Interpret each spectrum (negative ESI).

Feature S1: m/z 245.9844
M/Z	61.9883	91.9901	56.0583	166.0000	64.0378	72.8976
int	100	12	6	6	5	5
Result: Tentative formulas, best first: C4H9NO7PS- 0.53. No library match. Elutes at 992 s. Collision energy 53.

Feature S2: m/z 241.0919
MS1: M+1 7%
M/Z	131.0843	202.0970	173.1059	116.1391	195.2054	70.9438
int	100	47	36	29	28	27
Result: Best ion formula, uncertain: C7H14N4NaO4-. Another ion of the same compound would help confirm this. Much of the strong signal is not assigned to this ion. Elutes at 992 s. Collision energy 53.

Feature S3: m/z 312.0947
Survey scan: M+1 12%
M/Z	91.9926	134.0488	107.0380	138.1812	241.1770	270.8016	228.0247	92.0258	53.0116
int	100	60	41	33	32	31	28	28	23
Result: Best ion formula, uncertain: C11H14N5O6-. Much of the strong signal is not assigned to this ion. Elutes at 992 s. Collision energy 53.

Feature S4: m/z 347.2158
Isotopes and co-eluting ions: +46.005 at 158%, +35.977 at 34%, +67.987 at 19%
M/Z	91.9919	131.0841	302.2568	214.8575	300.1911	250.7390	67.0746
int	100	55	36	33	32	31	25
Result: Best ion formula, uncertain: C12H27N8O4-. Another ion of the same compound would help confirm this. Elutes at 993 s. Collision energy 53.

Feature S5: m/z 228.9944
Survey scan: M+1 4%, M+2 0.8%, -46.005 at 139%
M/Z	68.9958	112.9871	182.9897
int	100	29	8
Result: Best ion formula, uncertain: C4H3F6O4-. (p = 0.84). Elutes at 995 s. Collision energy 53.
Assigned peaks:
- 182.9897 C3HF6O2-
- 68.9958 CF3-

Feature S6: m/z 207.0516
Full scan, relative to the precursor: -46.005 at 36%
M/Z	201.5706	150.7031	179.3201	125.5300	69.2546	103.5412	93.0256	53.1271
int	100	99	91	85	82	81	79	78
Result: Best ion formula, uncertain: C7H11O7-. A better scan would help confirm this. Much of the strong signal is not assigned to this ion. Elutes at 996 s. Collision energy 53.

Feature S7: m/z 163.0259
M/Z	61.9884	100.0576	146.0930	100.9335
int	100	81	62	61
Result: Best ion formula, uncertain: C6H3N4O2-. A better scan would help confirm this. Much of the strong signal is not assigned to this ion. The spectrum may be mixed. Elutes at 996 s. Collision energy 53.

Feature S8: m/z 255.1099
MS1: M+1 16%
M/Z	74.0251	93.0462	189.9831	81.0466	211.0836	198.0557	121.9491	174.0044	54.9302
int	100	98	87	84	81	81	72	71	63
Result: Best ion formula, uncertain: C10H15N4O4-. Elutes at 998 s. Collision energy 53.

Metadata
Instrument: Thermo Q Exactive Orbitrap
Preparation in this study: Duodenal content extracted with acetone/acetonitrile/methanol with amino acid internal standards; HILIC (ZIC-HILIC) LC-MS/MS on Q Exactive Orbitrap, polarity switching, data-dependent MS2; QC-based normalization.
Sample metadata: run type: pooled QC; sample source: Quality Control; chromatography: HILIC; Merck SeQuant ZIC-HILIC (150 x 2.1 mm, 5 µm); treatment group: Quality Control; material: Duodenum
Study: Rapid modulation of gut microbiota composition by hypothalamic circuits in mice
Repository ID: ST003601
